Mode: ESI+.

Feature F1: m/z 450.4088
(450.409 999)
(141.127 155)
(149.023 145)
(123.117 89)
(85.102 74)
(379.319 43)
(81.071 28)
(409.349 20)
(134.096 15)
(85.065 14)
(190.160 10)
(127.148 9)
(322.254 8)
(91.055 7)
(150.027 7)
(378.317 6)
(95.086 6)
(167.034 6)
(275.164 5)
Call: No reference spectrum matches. No formula scored well. Small ions: 134.096 C9H12N+, 127.148 C9H19+, 123.117 C9H15+, 85.102 C6H13+, 85.065 C5H9O+, 81.071 C6H9+. Observed at 449 s.

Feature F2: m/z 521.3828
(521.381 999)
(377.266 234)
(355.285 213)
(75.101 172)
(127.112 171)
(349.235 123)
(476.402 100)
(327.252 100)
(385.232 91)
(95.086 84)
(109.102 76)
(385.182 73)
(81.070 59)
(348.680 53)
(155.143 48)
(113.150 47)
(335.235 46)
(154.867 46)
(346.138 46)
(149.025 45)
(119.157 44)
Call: Best ion formula, uncertain: C29H54NaO6+. Observed at 449 s.
Peak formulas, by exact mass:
- 81.070: C6H9+
- 95.086: C7H11+
- 109.102: C8H13+
- 127.112: C8H15O+
- 149.025: C8H5O3+
- 155.143: C10H19O+
- 349.235: C19H34NaO4+ loss of C10H20O2
- 377.266: C21H38NaO4+ loss of C8H16O2
- 521.381: C29H54NaO6+ (precursor)

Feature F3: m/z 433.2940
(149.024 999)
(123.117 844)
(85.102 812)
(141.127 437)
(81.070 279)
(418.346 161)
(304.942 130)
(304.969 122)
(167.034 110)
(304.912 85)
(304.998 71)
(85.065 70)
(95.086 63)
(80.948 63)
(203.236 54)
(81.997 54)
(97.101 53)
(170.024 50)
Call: Ion C26H41O5+, likely [M+H]+ of C26H40O5; structure open. Class: Benzene and substituted derivatives. Estimated probability 0.81. Observed at 450 s.
Peak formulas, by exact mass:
- 81.070: C6H9+
- 85.065: C5H9O+
- 85.102: C6H13+
- 95.086: C7H11+
- 97.101: C7H13+
- 123.117: C9H15+
- 141.127: C9H17O+
- 149.024: C8H5O3+
- 167.034: C8H7O4+

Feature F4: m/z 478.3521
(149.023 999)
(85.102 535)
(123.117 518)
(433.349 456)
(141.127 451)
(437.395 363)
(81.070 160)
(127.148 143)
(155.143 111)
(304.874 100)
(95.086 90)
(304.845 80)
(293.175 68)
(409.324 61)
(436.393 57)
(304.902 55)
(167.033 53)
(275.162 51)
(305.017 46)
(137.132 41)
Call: Best ion formula, uncertain: C28H48NO5+. Estimated probability 0.81. Observed at 452 s.
Peak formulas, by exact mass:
- 81.070: C6H9+
- 85.102: C6H13+
- 95.086: C7H11+
- 123.117: C9H15+
- 127.148: C9H19+
- 137.132: C10H17+
- 141.127: C9H17O+
- 149.023: C8H5O3+
- 155.143: C10H19O+
- 167.033: C8H7O4+
- 293.175: C17H25O4+ loss of C11H23NO

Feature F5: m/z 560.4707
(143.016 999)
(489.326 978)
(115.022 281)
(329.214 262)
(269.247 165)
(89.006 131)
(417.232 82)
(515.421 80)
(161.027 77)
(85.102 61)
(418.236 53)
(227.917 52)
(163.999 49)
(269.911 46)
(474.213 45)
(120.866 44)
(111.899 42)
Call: [M+NH4]+ of C32H62O4S; a weak lead is dodecyl 3-(3-oxo-3-tetradecoxypropyl)sulfanylpropanoate, CCCCCCCCCCCCCCOC(=O)CCSCCC(=O)OCCCCCCCCCCCC or something close to it. This scan alone may not settle the call. Estimated probability 0.61. Observed at 453 s.
Structure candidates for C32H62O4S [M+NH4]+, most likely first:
- 0.61 dodecyl 3-(3-oxo-3-tetradecoxypropyl)sulfanylpropanoate, CCCCCCCCCCCCCCOC(=O)CCSCCC(=O)OCCCCCCCCCCCC
- 0.39 other
Peak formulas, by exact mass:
- 85.102: C6H13+
- 89.006: C3H5OS+
- 115.022: C5H7OS+
- 143.016: C6H7O2S+
- 161.027: C6H9O3S+
- 269.247: C17H33O2+

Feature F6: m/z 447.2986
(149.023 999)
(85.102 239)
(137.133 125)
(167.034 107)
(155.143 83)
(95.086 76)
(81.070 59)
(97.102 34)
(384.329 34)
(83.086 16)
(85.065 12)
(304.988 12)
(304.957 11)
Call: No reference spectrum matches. No formula scored well. Small ions: 137.133 C10H17+, 95.086 C7H11+, 85.102 C6H13+, 81.070 C6H9+. Observed at 459 s.

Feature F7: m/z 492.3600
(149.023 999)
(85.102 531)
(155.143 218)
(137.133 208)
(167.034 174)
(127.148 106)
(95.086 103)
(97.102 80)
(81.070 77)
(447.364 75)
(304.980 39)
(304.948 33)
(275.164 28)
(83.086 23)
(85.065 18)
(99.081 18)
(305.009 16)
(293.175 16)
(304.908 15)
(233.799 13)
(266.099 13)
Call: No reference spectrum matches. No formula scored well. Small ions: 137.133 C10H17+, 127.148 C9H19+, 97.102 C7H13+, 95.086 C7H11+, 85.102 C6H13+, 81.070 C6H9+. Observed at 459 s.

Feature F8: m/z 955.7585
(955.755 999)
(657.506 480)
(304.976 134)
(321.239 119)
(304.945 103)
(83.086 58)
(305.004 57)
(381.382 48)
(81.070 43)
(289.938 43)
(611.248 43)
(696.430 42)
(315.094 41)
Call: Best ion formula, uncertain: C57H104NaO9+. Observed at 460 s.
Peak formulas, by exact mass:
- 81.070: C6H9+
- 83.086: C6H11+
- 321.239: C18H34NaO3+
- 657.506: C39H70NaO6+
- 955.755: C57H104NaO9+ (precursor)

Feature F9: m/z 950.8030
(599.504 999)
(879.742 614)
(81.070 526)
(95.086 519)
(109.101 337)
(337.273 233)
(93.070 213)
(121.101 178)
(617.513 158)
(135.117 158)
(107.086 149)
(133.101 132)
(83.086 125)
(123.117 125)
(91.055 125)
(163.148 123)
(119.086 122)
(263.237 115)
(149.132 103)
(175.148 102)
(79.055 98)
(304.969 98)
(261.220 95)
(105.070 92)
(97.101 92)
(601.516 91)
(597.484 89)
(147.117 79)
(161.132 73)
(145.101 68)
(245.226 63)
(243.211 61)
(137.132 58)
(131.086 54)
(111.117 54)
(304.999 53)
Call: Best ion formula, uncertain: C57H108NO9+. Estimated probability 0.75. Observed at 463 s.
Peak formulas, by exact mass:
- 79.055: C6H7+
- 81.070: C6H9+
- 83.086: C6H11+
- 91.055: C7H7+
- 93.070: C7H9+
- 95.086: C7H11+
- 97.101: C7H13+
- 105.070: C8H9+
- 107.086: C8H11+
- 109.101: C8H13+
- 111.117: C8H15+
- 119.086: C9H11+
- 121.101: C9H13+
- 123.117: C9H15+
- 131.086: C10H11+
- 133.101: C10H13+
- 135.117: C10H15+
- 137.132: C10H17+
- 145.101: C11H13+
- 147.117: C11H15+
- 149.132: C11H17+
- 163.148: C12H19+
- 175.148: C13H19+
- 243.211: C18H27+
- 245.226: C18H29+
- 261.220: C18H29O+
- 263.237: C18H31O+
- 337.273: C21H37O3+
- 617.513: C39H69O5+
- 879.742: C57H99O6+ loss of H9NO3

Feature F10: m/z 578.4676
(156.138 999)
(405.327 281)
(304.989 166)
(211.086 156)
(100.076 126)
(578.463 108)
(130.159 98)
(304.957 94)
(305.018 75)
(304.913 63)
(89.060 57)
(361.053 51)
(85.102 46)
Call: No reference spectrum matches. No formula scored well. Small ions: 130.159 C8H20N+, 89.060 C4H9O2+. Observed at 464 s.

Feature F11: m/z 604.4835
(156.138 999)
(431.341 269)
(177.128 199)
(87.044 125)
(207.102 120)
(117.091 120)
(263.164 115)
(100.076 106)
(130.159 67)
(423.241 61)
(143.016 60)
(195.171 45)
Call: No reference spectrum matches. No formula scored well. Small ions: 130.159 C8H20N+, 87.044 C4H7O2+. Observed at 469 s.

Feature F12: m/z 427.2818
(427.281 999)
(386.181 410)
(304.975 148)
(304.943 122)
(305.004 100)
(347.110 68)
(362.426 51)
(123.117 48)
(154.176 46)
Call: Ion formula C25H40NaO4+; adduct and structure open. This ion alone may not settle the call. Observed at 471 s.

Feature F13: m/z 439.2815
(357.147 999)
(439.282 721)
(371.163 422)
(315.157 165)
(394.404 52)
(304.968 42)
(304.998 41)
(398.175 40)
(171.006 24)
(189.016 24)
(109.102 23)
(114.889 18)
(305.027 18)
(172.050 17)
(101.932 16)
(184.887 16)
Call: Best ion formula, uncertain: C26H40NaO4+. This ion alone may not settle the call. Much of the strong signal is not assigned to this ion. Observed at 473 s.

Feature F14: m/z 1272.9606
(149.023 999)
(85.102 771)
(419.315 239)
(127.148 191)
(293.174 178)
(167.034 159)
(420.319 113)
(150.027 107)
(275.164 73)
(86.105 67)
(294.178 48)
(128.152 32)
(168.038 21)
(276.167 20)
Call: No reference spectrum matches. No formula scored well. Small ions: 127.148 C9H19+, 85.102 C6H13+. Observed at 489 s.

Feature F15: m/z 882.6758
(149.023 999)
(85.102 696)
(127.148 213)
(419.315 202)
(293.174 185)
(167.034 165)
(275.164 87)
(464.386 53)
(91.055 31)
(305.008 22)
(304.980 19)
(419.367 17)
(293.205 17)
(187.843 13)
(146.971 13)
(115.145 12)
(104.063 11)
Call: Best ion formula, uncertain: C54H92NO8+. This ion alone may not settle the call. Estimated probability 0.56. Observed at 493 s.
Peak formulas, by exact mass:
- 85.102: C6H13+
- 127.148: C9H19+
- 149.023: C8H5O3+
- 167.034: C8H7O4+
- 275.164: C17H23O3+
- 293.174: C17H25O4+
- 419.315: C26H43O4+

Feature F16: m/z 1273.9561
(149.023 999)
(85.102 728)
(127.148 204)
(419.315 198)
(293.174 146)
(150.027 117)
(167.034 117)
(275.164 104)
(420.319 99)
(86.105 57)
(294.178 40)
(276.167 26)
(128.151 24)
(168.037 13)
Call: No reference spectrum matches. No formula scored well. Small ions: 127.148 C9H19+, 85.102 C6H13+. Observed at 493 s.

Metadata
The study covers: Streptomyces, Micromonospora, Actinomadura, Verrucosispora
Acquired on: Q Exactive
Strain: PTE-032
Medium: medium A1
Extract: ethyl acetate
Time: 7 days
Material: bacterial culture crude extract
Method: Q Exactive, C18, positive mode
Study: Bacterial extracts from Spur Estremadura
